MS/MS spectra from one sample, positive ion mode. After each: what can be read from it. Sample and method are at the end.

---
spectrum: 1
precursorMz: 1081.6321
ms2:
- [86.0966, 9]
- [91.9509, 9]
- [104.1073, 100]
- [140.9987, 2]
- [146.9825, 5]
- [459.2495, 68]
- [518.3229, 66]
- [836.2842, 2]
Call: No annotation. tR 188 s. Collision energy 27.5.

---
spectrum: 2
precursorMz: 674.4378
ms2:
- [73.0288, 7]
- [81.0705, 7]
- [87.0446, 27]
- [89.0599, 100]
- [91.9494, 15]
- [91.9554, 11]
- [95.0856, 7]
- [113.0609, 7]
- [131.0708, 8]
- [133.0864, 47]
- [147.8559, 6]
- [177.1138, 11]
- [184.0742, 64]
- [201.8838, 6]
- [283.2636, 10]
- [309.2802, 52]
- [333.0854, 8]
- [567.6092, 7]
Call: Formula candidates: C35H65NO9P+ 0.42. tR 198 s. Collision energy 27.5.

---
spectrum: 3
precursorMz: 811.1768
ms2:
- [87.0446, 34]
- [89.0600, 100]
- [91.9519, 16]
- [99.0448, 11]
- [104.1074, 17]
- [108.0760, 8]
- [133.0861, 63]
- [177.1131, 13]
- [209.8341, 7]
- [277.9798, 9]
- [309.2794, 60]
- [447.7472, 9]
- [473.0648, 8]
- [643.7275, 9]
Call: No annotation. The spectrum may be mixed. tR 198 s. Collision energy 27.5.

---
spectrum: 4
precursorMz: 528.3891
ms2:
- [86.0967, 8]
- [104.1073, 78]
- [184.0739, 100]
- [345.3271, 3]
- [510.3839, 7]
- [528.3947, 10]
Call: Unassigned. tR 195 s. Collision energy 27.5.

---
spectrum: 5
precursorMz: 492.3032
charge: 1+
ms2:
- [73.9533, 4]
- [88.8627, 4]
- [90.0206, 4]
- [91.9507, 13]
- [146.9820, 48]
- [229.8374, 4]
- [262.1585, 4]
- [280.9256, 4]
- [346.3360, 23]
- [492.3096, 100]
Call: No confident match or formula. tR 195 s. Collision energy 27.5.

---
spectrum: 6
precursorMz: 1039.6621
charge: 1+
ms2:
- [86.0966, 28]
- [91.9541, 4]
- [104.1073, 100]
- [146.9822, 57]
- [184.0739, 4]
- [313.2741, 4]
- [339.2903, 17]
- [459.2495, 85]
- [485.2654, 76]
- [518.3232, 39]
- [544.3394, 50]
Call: Not annotated. tR 188 s. Collision energy 27.5.

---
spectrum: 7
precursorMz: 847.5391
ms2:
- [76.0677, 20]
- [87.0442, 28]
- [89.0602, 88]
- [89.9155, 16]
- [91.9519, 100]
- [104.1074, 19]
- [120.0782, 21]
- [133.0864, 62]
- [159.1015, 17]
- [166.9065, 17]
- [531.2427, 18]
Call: Unassigned. tR 193 s. Collision energy 27.5.

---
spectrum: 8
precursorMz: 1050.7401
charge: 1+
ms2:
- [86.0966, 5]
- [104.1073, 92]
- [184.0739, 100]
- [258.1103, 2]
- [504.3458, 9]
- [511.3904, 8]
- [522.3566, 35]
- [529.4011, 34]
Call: Unassigned. tR 197 s. Collision energy 27.5.

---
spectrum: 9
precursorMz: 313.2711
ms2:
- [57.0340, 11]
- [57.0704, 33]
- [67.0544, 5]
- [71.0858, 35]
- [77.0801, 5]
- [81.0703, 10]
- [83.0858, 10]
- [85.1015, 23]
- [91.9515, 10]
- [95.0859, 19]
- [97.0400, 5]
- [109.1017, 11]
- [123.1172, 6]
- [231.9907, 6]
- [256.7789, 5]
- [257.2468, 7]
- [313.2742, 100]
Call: Likely the lipid MG 16:0 (C19H38O4, [M+H-H2O]+). A better scan would help confirm this. tR 188 s. Collision energy 27.5.
Fragment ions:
313.2742 = C19H37O3+ (precursor)
257.2468 = C16H33O2+
123.1172 = C9H15+
109.1017 = C8H13+
95.0859 = C7H11+
85.1015 = C6H13+
83.0858 = C6H11+
81.0703 = C6H9+
71.0858 = C5H11+
67.0544 = C5H7+
57.0704 = C4H9+
57.0340 = C3H5O+

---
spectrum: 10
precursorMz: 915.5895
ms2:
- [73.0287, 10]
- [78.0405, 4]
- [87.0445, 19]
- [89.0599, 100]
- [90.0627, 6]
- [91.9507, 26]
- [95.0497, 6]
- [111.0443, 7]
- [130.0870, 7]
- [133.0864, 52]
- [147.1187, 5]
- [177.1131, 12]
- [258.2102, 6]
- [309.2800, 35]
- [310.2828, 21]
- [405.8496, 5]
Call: Unknown. tR 198 s. Collision energy 27.5.

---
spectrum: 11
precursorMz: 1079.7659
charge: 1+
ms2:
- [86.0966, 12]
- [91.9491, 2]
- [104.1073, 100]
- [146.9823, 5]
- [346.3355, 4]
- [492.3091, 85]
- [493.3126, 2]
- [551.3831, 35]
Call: Unassigned. tR 198 s. Collision energy 27.5.

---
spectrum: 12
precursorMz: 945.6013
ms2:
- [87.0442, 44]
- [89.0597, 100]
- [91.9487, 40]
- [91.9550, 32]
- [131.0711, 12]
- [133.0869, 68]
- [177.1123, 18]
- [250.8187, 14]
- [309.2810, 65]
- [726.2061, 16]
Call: Unknown. tR 185 s. Collision energy 27.5.

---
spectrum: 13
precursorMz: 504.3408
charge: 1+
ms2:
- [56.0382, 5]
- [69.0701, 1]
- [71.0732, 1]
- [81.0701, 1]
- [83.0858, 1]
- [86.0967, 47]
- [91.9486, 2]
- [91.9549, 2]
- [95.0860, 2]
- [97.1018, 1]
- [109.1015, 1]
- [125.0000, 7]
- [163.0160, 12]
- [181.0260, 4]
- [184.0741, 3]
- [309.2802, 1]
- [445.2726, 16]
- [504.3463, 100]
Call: Ion formula probably C26H51NO6P+. Likely class: Glycerophospholipids. tR 197 s. Collision energy 27.5.
Fragment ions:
504.3463 = C26H51NO6P+ (precursor)
445.2726 = C23H42O6P+
184.0741 = C5H15NO4P+
181.0260 = C5H10O5P+
163.0160 = C5H8O4P+
125.0000 = C2H6O4P+
86.0967 = C5H12N+

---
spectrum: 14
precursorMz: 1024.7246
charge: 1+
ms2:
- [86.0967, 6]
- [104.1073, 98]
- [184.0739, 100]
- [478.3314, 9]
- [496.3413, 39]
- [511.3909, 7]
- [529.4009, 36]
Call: No confident match or formula. tR 195 s. Collision energy 27.5.

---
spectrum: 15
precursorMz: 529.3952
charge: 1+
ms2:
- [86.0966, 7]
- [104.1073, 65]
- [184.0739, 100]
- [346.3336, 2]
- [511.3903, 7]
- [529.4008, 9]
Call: Formula candidates: C25H58N2O7P+ 0.24. tR 191 s. Collision energy 27.5.

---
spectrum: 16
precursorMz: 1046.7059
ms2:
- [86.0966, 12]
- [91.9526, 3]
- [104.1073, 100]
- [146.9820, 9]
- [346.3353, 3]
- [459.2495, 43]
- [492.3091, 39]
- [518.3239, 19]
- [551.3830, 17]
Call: No annotation. tR 191 s. Collision energy 27.5.

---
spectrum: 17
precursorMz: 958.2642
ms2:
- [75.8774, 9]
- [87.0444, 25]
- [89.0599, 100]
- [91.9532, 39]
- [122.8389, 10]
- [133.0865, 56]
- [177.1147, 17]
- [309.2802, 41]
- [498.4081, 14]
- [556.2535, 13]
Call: Not annotated. tR 193 s. Collision energy 27.5.

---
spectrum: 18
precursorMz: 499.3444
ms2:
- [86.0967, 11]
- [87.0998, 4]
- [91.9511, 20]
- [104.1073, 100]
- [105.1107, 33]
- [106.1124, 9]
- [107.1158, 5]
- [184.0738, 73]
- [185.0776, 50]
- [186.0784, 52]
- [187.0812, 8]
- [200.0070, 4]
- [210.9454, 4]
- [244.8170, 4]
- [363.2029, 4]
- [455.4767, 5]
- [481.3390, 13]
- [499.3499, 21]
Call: No annotation. tR 198 s. Collision energy 27.5.

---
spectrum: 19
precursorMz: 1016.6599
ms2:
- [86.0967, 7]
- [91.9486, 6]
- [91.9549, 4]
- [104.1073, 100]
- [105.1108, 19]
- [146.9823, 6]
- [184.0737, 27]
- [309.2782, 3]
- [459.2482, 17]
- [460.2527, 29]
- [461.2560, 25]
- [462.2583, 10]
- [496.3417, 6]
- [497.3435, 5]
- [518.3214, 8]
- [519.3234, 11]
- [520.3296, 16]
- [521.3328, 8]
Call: No annotation. tR 188 s. Collision energy 27.5.

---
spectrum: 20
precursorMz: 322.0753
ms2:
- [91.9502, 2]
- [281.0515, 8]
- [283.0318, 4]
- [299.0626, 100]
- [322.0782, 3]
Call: Likely siloxane background ion. tR 186 s. Collision energy 27.5.

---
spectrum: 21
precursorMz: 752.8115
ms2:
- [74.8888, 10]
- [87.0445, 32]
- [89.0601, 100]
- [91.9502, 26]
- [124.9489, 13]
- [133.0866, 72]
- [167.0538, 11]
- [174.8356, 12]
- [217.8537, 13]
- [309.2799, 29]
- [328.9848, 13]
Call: Unassigned. tR 202 s. Collision energy 27.5.

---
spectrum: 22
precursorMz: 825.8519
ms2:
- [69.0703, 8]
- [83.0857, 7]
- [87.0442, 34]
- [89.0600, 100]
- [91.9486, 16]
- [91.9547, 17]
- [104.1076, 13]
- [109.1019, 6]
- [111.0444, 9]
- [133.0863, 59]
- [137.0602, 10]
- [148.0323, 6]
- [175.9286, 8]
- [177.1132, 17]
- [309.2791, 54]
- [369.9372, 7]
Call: Unknown. The spectrum may be mixed. tR 197 s. Collision energy 27.5.

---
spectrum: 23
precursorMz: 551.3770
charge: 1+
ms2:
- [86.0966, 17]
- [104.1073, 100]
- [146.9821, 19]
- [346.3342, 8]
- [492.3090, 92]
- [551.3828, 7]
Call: Unassigned. tR 195 s. Collision energy 27.5.

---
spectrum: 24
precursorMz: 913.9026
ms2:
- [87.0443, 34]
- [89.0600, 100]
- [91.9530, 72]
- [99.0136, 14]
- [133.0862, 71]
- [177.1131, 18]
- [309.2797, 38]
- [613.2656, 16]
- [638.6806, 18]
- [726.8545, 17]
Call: Unassigned. The spectrum may be mixed. tR 198 s. Collision energy 27.5.

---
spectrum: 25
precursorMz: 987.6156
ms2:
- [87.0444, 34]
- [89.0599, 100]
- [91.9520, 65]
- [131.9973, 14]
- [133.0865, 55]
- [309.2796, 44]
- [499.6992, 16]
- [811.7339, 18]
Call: Unknown. tR 188 s. Collision energy 27.5.

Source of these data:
Acquired on: Thermo Q Exactive Orbitrap
Run type: pooled QC
Sample: chromatography: Reversed phase; Thermo Acclaim C30 (150 x 2.1mm,3um); material: Blood (plasma)
Title: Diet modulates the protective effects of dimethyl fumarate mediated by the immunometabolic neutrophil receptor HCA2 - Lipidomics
